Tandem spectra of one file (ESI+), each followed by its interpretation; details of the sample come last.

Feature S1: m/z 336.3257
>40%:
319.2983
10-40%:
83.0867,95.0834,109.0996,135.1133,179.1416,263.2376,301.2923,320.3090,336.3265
Ion formula C22H42NO+; adduct and structure open. Elutes at 406 s.

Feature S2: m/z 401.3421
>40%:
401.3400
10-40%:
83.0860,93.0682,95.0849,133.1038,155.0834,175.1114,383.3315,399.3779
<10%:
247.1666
Tentative composition C27H45O2+. Elutes at 410 s.

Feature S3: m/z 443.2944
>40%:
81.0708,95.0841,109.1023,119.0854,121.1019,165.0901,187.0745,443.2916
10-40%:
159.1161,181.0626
Tentative composition C31H39O2+. A better scan would help confirm this. Elutes at 399 s.

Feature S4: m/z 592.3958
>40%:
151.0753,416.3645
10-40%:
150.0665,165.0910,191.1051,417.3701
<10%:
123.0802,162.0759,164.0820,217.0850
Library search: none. Tentative formulas, best first: C32H54N3O7+ (86% of fragment height). Precursor loses C6H8O6 to 416.3645. By mass alone: 165.0910 C10H13O2+, 151.0753 C9H11O2+, 123.0802 C8H11O+. Elutes at 398 s.

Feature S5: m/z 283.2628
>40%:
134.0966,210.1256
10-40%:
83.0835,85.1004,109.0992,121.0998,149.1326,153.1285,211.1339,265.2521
Ion formula C18H35O2+; adduct and structure open. Elutes at 395 s.

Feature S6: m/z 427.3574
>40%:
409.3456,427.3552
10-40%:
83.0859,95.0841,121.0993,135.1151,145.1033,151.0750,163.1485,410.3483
Likely formula C29H46O2 ([M+H]+, ion C29H47O2+). (p = 0.81). Elutes at 403 s.
Structure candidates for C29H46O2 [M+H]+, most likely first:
- CC(C)=CCCC(C)C1CCC2C3=C(CCC21C)C1(C)CCC(O)C(C)(C=O)C1CC3, p=0.31
- CC1(C)CCC2(C)CCC3C(=CC(=O)C4C3(C)CCC3C(C)(C)C(O)CCC34C)C2C1, p=0.03
- not listed, p=0.66
Annotated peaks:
- 427.3552 C29H47O2+ precursor
- 409.3456 C29H45O+ (loss of H2O)
- 163.1485 C12H19+
- 151.0750 C9H11O2+
- 83.0859 C6H11+

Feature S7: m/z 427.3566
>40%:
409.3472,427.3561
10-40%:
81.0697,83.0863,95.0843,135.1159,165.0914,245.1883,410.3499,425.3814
Likely formula C29H46O2 ([M+H]+, ion C29H47O2+). Elutes at 402 s.

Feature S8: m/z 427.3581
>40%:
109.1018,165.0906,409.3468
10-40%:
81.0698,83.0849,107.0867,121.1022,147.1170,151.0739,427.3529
Tentative composition C29H47O2+. (p = 0.81). Elutes at 406 s.
Annotated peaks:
- 427.3529 C29H47O2+ precursor
- 409.3468 C29H45O+ (loss of H2O)
- 165.0906 C10H13O2+
- 151.0739 C9H11O2+
- 147.1170 C11H15+
- 83.0849 C6H11+
- 81.0698 C6H9+

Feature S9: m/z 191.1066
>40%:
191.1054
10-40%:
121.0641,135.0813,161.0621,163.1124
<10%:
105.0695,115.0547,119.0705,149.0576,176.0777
Likely formula C12H14O2 ([M+H]+, ion C12H15O2+). Elutes at 405 s.

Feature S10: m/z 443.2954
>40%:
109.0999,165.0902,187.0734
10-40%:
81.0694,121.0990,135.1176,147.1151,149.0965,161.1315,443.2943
Tentative composition C31H39O2+. A better scan would help confirm this. (p = 0.85). Elutes at 395 s.
Structure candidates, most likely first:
- CC(=CCCC(C)=CCC1=C(C)C(=O)c2ccccc2C1=O)CCC=C(C)CCC1OC1(C)C as [M+H-H2O]+, p=0.07
- omega-hydroxymenaquinone-4, CC(=CCCC(C)=CCCC(C)=CCCC(C)=CCC1=C(C)C(=O)c2ccccc2C1=O)CO as [M+H-H2O]+, p=0.07
- CC(C)=CCCC(C)=CCCC(C)=CC=CC(C)=CCC1=C(C)C(=O)c2ccccc2C1=O as [M+H]+ (in silico), p=0.05
- not listed, p=0.81
Annotated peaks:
- 443.2943 C31H39O2+ precursor
- 165.0902 C10H13O2+
- 161.1315 C12H17+
- 149.0965 C10H13O+
- 109.0999 C8H13+
- 81.0694 C6H9+

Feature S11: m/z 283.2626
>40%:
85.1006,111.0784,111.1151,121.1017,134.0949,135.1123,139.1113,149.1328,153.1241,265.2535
Ion formula C18H35O2+; adduct and structure open. Elutes at 398 s.

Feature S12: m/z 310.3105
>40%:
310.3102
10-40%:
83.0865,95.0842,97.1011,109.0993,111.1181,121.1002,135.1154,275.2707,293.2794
Ion formula C20H40NO+; adduct and structure open. A better scan would help confirm this. Elutes at 394 s.

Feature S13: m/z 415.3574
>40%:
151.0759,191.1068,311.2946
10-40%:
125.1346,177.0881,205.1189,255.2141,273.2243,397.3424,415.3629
Tentative composition C28H47O2+. Elutes at 406 s.

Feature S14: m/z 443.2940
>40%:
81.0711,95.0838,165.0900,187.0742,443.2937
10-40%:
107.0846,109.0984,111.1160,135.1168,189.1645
Tentative composition C31H39O2+. A better scan would help confirm this. Elutes at 398 s.

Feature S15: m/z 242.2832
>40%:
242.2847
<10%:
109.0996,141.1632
Tentative composition C16H36N+. A better scan would help confirm this. Elutes at 403 s.

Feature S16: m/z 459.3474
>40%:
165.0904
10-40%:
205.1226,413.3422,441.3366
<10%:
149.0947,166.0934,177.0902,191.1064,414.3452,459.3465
Likely formula C29H46O4 ([M+H]+, ion C29H47O4+). Class: Prenol lipids. (p = 0.87). Elutes at 393 s.
Annotated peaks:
- 459.3465 C29H47O4+ precursor
- 441.3366 C29H45O3+ (loss of H2O)
- 191.1064 C12H15O2+
- 177.0902 C11H13O2+
- 165.0904 C10H13O2+
- 149.0947 C10H13O+

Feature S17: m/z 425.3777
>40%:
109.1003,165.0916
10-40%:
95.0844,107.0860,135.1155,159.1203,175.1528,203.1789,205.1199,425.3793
Ion formula C30H49O+; adduct and structure open. Much of the strong signal is not assigned to this ion. Elutes at 409 s.

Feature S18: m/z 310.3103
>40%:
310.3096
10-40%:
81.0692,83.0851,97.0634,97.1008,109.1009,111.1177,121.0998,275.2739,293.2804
Tentatively the lipid FA 20:1 amide (C20H39NO, [M+H]+). A better scan would help confirm this. (p = 0.54). Elutes at 395 s.
Annotated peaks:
- 310.3096 C20H40NO+ precursor
- 121.0998 C9H13+
- 109.1009 C8H13+
- 97.1008 C7H13+
- 97.0634 C6H9O+
- 83.0851 C6H11+
- 81.0692 C6H9+

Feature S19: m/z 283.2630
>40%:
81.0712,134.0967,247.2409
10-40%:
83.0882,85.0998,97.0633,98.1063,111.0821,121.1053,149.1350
Ion formula C18H35O2+; adduct and structure open. Elutes at 394 s.

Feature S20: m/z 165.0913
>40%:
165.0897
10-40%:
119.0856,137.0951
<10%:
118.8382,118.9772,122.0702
Likely formula C10H12O2 ([M+H]+, ion C10H13O2+). (p = 0.78). Elutes at 410 s.
Structure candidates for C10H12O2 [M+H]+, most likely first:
- CC1=C2CCC(C)C=C2OC1=O, p=0.29
- (2,4,5-trimethylphenyl) formate, Cc1cc(C)c(OC=O)cc1C, p=0.04
- not listed, p=0.67
Annotated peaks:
- 165.0897 C10H13O2+ precursor
- 137.0951 C9H13O+ (loss of CO)
- 119.0856 C9H11+ (loss of CH2O2)

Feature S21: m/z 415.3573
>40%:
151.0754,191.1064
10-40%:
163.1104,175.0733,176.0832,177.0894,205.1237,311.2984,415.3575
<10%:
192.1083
Tentative composition C28H47O2+. A better scan would help confirm this. (p = 0.83). Elutes at 404 s.
Structure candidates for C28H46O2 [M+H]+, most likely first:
- dehydro-gamma-tocopherol, Cc1c(O)cc2c(c1C)OC(C)(CCCC(C)CCCC(C)CCCC(C)C)C=C2, p=0.06
- CC(=CCCC(C)CCCC1(C)CCc2cc(O)c(C)c(C)c2O1)CCCC(C)C, p=0.05
- CC(C)=CCCC(C)CCCC(C)CCCC1(C)CCc2cc(O)c(C)c(C)c2O1, p=0.05
- CC(=CCCC1(C)CCc2cc(O)c(C)c(C)c2O1)CCCC(C)CCCC(C)C, p=0.04
- CC(=CCCC(C)CCCC1(C)CCc2c(C)c(O)cc(C)c2O1)CCCC(C)C, p=0.03
- not listed, p=0.77
Annotated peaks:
- 415.3575 C28H47O2+ precursor
- 191.1064 C12H15O2+
- 177.0894 C11H13O2+
- 176.0832 C11H12O2+•
- 163.1104 C11H15O+
- 151.0754 C9H11O2+

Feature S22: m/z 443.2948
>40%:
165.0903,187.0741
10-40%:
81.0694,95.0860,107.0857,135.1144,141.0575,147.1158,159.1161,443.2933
Tentative composition C31H39O2+. (p = 0.87). Elutes at 398 s.
Structure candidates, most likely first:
- CC(=CCCC(C)=CCC1=C(C)C(=O)c2ccccc2C1=O)CCC=C(C)CCC1OC1(C)C as [M+H-H2O]+, p=0.08
- omega-hydroxymenaquinone-4, CC(=CCCC(C)=CCCC(C)=CCCC(C)=CCC1=C(C)C(=O)c2ccccc2C1=O)CO as [M+H-H2O]+, p=0.08
- CC(C)=CCCC(C)=CCCC(C)=CC=CC(C)=CCC1=C(C)C(=O)c2ccccc2C1=O as [M+H]+ (in silico), p=0.06
- not listed, p=0.78
Annotated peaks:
- 443.2933 C31H39O2+ precursor
- 187.0741 C12H11O2+
- 165.0903 C10H13O2+
- 159.1161 C12H15+
- 147.1158 C11H15+
- 107.0857 C8H11+
- 95.0860 C7H11+
- 81.0694 C6H9+

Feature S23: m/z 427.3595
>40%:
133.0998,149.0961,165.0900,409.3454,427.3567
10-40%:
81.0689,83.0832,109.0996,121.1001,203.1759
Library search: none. No confident formula. By mass alone: 149.0961 C10H13O+, 121.1001 C9H13+, 81.0689 C6H9+. Elutes at 389 s.

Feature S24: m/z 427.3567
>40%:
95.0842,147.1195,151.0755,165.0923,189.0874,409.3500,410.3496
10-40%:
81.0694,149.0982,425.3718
Ion formula C29H47O2+; adduct and structure open. Much of the strong signal is not assigned to this ion. Elutes at 388 s.

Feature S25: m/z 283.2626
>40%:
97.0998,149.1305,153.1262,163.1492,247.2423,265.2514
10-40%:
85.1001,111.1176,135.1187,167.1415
Ion formula C18H35O2+; adduct and structure open. A better scan would help confirm this. Elutes at 399 s.

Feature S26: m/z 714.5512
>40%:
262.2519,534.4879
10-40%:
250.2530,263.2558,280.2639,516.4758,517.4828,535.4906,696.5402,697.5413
Tentatively the lipid HexCer 34:2;O3 (C40H75NO9, [M+H]+). (p = 0.51). Elutes at 404 s.
Annotated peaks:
- 696.5402 C40H74NO8+ (loss of H2O)
- 534.4879 C34H64NO3+
- 516.4758 C34H62NO2+
- 262.2519 C18H32N+
- 250.2530 C17H32N+

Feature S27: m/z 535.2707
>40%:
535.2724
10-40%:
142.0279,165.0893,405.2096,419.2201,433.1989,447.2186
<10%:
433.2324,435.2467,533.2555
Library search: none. No confident formula. Elutes at 395 s.

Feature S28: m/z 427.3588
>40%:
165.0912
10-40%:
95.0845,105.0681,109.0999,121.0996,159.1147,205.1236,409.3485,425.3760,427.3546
Tentative composition C29H47O2+. A better scan would help confirm this. Elutes at 408 s.

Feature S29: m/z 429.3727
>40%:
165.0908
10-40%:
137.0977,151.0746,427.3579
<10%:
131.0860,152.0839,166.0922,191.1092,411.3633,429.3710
Tentative composition C29H49O2+. (p = 0.88). Elutes at 409 s.
Annotated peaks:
- 429.3710 C29H49O2+ precursor
- 165.0908 C10H13O2+
- 151.0746 C9H11O2+
- 131.0860 C10H11+

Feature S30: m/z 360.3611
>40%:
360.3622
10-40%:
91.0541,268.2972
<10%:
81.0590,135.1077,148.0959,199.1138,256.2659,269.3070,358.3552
Likely Cetalkonium, CCCCCCCCCCCCCCCC[N+](C)(C)Cc1ccccc1 or a close isomer (C25H46N, [M]+). Class: Benzene and substituted derivatives. (p = 0.88). Elutes at 403 s.
Structure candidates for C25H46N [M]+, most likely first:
- Cetalkonium, CCCCCCCCCCCCCCCC[N+](C)(C)Cc1ccccc1, p=0.47
- benzyl-ethyl-methyl-pentadecylazanium, CCCCCCCCCCCCCCC[N+](C)(CC)Cc1ccccc1, p=0.06
- not listed, p=0.47
Annotated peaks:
- 360.3622 C25H46N+ precursor
- 91.0541 C7H7+

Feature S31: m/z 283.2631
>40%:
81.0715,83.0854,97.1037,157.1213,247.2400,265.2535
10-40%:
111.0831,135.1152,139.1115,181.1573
Ion formula C18H35O2+; adduct and structure open. Elutes at 400 s.

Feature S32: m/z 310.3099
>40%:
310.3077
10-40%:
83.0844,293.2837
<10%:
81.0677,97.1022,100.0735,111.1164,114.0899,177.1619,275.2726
Ion formula C20H40NO+; adduct and structure open. Elutes at 397 s.

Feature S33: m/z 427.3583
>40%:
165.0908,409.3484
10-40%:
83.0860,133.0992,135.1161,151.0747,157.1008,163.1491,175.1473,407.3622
Likely formula C29H46O2 ([M+H]+, ion C29H47O2+). A better scan would help confirm this. (p = 0.73). Elutes at 407 s.
Structure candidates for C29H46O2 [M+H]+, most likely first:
- CC(C)=CCCC(C)C1CCC2C3=C(CCC21C)C1(C)CCC(O)C(C)(C=O)C1CC3, p=0.25
- CC1(C)CCC2(C)CCC3C(=CC(=O)C4C3(C)CCC3C(C)(C)C(O)CCC34C)C2C1, p=0.03
- not listed, p=0.72
Annotated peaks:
- 175.1473 C13H19+
- 165.0908 C10H13O2+
- 157.1008 C12H13+
- 151.0747 C9H11O2+
- 135.1161 C10H15+
- 83.0860 C6H11+

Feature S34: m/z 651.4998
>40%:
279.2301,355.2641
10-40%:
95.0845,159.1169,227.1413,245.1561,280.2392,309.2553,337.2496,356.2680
Tentative composition C42H67O5+. Elutes at 400 s.

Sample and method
Organism: Homo sapiens
MS platform: maXis
Run details: method: RP C18 LC-MS/MS positive, maXis qTOF; material: feces (swab extract); extract: 90% ethanol
Data set: AMG 500 antibiotics 09222016
MassIVE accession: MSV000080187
